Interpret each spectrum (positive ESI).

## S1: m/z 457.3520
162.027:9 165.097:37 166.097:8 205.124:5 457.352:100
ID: Tentative composition C26H49O6+. This scan alone may not settle the call. Observed at 8.0 min.

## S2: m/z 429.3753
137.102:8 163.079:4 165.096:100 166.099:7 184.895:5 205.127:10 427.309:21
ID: Tentative composition C29H49O2+. This scan alone may not settle the call. Much of the strong signal is not assigned to this ion. Observed at 9.0 min.

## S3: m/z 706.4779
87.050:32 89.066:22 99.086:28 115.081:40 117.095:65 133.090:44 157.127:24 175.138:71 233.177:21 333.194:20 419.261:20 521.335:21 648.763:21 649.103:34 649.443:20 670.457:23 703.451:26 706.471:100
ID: Losses from the precursor: 2 H2O to 670.457. Observed at 9.0 min.

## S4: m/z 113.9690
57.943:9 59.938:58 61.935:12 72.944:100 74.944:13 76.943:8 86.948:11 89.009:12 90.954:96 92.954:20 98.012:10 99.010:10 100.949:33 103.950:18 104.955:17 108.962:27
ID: Reads as inorganic or metal-containing ion. Observed at 12.4 min.

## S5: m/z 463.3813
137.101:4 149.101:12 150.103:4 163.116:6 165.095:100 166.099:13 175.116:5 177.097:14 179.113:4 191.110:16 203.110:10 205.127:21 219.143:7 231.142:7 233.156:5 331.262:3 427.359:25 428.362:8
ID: Tentative composition C29H51O4+. This ion alone may not settle the call. Much of the strong signal is not assigned to this ion. Observed at 8.3 min.

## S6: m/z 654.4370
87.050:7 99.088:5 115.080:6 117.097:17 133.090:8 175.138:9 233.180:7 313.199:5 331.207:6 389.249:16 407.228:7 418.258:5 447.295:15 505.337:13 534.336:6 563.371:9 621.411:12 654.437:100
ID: Losses from the precursor: C3H9NO2 to 563.371. Observed at 9.4 min.

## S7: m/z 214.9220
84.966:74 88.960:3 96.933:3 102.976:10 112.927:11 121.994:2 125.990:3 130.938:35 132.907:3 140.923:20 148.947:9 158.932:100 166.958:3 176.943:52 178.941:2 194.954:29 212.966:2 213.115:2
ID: Reads as inorganic or metal-containing ion. Observed at 12.5 min.

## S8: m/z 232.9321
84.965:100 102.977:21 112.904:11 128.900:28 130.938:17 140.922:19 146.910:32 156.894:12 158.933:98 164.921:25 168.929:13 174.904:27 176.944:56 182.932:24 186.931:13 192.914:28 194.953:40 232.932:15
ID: Reads as inorganic or metal-containing ion. Observed at 12.5 min.

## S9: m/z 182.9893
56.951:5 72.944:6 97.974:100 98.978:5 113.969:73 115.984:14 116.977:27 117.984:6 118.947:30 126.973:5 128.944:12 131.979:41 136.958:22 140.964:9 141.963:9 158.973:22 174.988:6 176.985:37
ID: Reads as inorganic or metal-containing ion. Observed at 12.5 min.

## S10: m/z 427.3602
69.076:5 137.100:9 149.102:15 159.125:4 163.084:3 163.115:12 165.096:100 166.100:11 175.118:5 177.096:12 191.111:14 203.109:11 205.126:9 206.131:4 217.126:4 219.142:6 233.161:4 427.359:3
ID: Tentative composition C29H47O2+. This scan alone may not settle the call. Much of the strong signal is not assigned to this ion. Observed at 8.3 min.

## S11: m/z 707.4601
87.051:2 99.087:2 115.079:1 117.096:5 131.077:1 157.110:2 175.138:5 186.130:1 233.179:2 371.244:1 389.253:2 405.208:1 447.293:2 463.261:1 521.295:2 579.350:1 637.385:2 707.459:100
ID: Tentative composition C34H68NaO13+. This scan alone may not settle the call. Observed at 8.1 min.

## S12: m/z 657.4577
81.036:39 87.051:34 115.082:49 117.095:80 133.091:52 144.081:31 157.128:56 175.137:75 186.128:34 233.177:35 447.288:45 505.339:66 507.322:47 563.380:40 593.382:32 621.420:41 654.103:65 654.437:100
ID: Tentative composition C34H66NaO10+. This spectrum alone may not be enough to confirm it. Much of the strong signal is not assigned to this ion. Observed at 9.6 min.

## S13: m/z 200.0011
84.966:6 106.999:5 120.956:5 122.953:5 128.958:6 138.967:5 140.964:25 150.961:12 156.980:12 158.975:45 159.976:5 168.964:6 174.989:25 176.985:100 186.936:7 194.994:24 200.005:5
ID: Reads as inorganic or metal-containing ion. Observed at 12.5 min.

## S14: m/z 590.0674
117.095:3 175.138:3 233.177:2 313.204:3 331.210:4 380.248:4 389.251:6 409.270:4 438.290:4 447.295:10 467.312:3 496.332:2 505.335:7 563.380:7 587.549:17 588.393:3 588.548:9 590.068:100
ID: Reads as inorganic or metal-containing ion. This scan alone may not settle the call. Observed at 10.1 min.

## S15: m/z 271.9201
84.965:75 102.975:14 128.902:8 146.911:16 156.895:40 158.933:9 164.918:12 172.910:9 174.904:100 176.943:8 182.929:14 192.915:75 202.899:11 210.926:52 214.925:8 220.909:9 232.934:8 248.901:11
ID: Reads as inorganic or metal-containing ion. Observed at 12.5 min.

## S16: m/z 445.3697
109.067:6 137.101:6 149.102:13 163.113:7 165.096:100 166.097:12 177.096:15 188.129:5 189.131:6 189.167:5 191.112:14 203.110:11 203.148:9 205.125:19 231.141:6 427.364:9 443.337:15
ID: The ion is C29H49O3+. This scan alone may not settle the call. Much of the strong signal is not assigned to this ion. Observed at 8.3 min.

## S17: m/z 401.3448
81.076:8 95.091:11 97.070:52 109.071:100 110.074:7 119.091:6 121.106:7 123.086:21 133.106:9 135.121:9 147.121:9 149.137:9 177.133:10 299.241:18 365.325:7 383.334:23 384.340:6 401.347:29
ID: C27H45O2+; most likely C27H44O2 as [M+H]+. No structure assigned. Much of the strong signal is not assigned to this ion. Observed at 8.2 min.

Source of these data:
Source: Mus musculus
Mass spectrometer: impact
Extract: 50% methanol
Infection phase: pre
Material: feces
Latitude and longitude as deposited: 32.84 N, 117.26 W
Treatment: uninfected control
Time: day 0 post-infection
Method: LC-MS C18 positive ESI, maXis Impact
Health: healthy
